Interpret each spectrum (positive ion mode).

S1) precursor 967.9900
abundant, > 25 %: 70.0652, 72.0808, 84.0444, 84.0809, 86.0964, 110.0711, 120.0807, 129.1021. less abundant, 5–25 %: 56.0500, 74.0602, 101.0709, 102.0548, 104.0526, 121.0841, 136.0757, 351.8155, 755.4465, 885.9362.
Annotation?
Low-mass fragments fit 136.0757 C8H10NO+, 129.1021 C6H13N2O+, 120.0807 C8H10N+, 110.0711 C5H8N3+, 102.0548 C4H8NO2+, 101.0709 C4H9N2O+, 86.0964 C5H12N+, 84.0809 C5H10N+, 84.0444 C4H6NO+, 74.0602 C3H8NO+, 72.0808 C4H10N+, 70.0652 C4H8N+. Commonly read as 120.0807 (phenylalanine immonium), 110.0711 (histidine immonium), 86.0964 (leucine or isoleucine immonium), though other structures fit. tR 338 s.

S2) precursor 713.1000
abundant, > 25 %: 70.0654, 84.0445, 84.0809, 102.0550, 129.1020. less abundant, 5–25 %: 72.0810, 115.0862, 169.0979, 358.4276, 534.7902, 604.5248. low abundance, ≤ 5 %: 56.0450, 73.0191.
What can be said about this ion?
Low-mass fragments fit 129.1020 C6H13N2O+, 115.0862 C5H11N2O+, 102.0550 C4H8NO2+, 84.0809 C5H10N+, 84.0445 C4H6NO+, 72.0810 C4H10N+, 70.0654 C4H8N+. Commonly read as 84.0809 (lysine or pipecolate immonium), 84.0445 (glutamate or glutamine fragment), 70.0654 (proline immonium), though other structures fit. tR 181 s.

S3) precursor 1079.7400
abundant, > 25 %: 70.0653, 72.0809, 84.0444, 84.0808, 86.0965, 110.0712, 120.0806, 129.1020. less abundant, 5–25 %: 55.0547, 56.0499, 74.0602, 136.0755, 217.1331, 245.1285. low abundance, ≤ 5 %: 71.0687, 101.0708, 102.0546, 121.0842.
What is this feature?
Low-mass fragments fit 136.0755 C8H10NO+, 129.1020 C6H13N2O+, 120.0806 C8H10N+, 110.0712 C5H8N3+, 86.0965 C5H12N+, 84.0808 C5H10N+, 84.0444 C4H6NO+, 74.0602 C3H8NO+, 72.0809 C4H10N+, 70.0653 C4H8N+, 56.0499 C3H6N+, 55.0547 C4H7+. Commonly read as 120.0806 (phenylalanine immonium), 110.0712 (histidine immonium), 86.0965 (leucine or isoleucine immonium), though other structures fit. tR 275 s.

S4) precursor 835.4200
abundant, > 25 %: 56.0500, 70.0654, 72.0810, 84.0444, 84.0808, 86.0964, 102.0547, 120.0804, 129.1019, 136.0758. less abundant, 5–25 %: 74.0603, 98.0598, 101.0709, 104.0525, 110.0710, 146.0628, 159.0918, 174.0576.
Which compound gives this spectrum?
Low-mass fragments fit 159.0918 C10H11N2+, 136.0758 C8H10NO+, 129.1019 C6H13N2O+, 120.0804 C8H10N+, 110.0710 C5H8N3+, 102.0547 C4H8NO2+, 101.0709 C4H9N2O+, 98.0598 C5H8NO+, 86.0964 C5H12N+, 84.0808 C5H10N+, 84.0444 C4H6NO+, 74.0603 C3H8NO+, 72.0810 C4H10N+, 70.0654 C4H8N+. Commonly read as 136.0758 (tyrosine immonium), 120.0804 (phenylalanine immonium), 86.0964 (leucine or isoleucine immonium), though other structures fit. tR 255 s.

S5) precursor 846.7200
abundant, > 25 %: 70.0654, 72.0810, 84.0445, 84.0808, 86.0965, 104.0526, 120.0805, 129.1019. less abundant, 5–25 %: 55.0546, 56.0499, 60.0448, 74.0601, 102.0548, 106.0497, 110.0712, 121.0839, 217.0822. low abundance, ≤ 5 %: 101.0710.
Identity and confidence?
Low-mass fragments fit 129.1019 C6H13N2O+, 120.0805 C8H10N+, 110.0712 C5H8N3+, 106.0497 C3H8NO3+, 102.0548 C4H8NO2+, 86.0965 C5H12N+, 84.0808 C5H10N+, 84.0445 C4H6NO+, 74.0601 C3H8NO+, 72.0810 C4H10N+, 70.0654 C4H8N+, 60.0448 C2H6NO+, 56.0499 C3H6N+, 55.0546 C4H7+. Commonly read as 120.0805 (phenylalanine immonium), 110.0712 (histidine immonium), 86.0965 (leucine or isoleucine immonium), though other structures fit. tR 255 s.

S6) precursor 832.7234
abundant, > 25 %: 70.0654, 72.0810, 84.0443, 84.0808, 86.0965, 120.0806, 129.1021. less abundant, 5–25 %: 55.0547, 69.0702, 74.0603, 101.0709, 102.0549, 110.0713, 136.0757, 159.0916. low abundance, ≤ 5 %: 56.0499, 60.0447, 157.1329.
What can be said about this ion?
Low-mass fragments fit 159.0916 C10H11N2+, 136.0757 C8H10NO+, 129.1021 C6H13N2O+, 120.0806 C8H10N+, 110.0713 C5H8N3+, 102.0549 C4H8NO2+, 101.0709 C4H9N2O+, 86.0965 C5H12N+, 84.0808 C5H10N+, 84.0443 C4H6NO+, 74.0603 C3H8NO+, 72.0810 C4H10N+, 70.0654 C4H8N+, 69.0702 C5H9+, 55.0547 C4H7+. Commonly read as 159.0916 (tryptophan immonium), 136.0757 (tyrosine immonium), 120.0806 (phenylalanine immonium), though other structures fit. tR 288 s.

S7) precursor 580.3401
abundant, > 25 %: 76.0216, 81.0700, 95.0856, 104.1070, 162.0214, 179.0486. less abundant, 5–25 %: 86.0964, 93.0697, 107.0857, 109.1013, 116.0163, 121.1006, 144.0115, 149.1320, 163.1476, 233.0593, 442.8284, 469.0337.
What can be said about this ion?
Tentatively CC(C)=CCCC(C)=CCCC(C)=CCCC(C)=CCSCC(NC(=O)CCC(N)C(=O)O)C(=O)NCC(=O)O or a related isomer (C30H49N3O6S, [M+H]+). tR 368 s.
Peak assignments: 76.0216 C2H6NS+ | 81.0700 C6H9+ | 86.0964 C5H12N+ | 93.0697 C7H9+ | 95.0856 C7H11+ | 104.1070 C5H14NO+ | 107.0857 C8H11+ | 109.1013 C8H13+ | 116.0163 C4H6NOS+ | 121.1006 C9H13+ | 144.0115 C5H6NO2S+ | 149.1320 C11H17+ | 162.0214 C5H8NO3S+ | 163.1476 C12H19+
Possible structures for C30H49N3O6S [M+H]+ (probability): CC(C)=CCCC(C)=CCCC(C)=CCCC(C)=CCSCC(NC(=O)CCC(N)C(=O)O)C(=O)NCC(=O)O (0.52) | CC(C)=CCCC(C)=CCCC(C)=CCCC(C)=CCNC(CCC(=O)NC(CS)C(=O)NCC(=O)O)C(=O)O (0.08) | something else (0.40)

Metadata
Sample origin: Mus musculus
Mass spectrometer: Q Exactive
Preparation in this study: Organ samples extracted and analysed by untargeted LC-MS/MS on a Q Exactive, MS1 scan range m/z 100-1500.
Material: brain
Sex: female
Dataset: ABX 3D Mouse Plates 22-28
MassIVE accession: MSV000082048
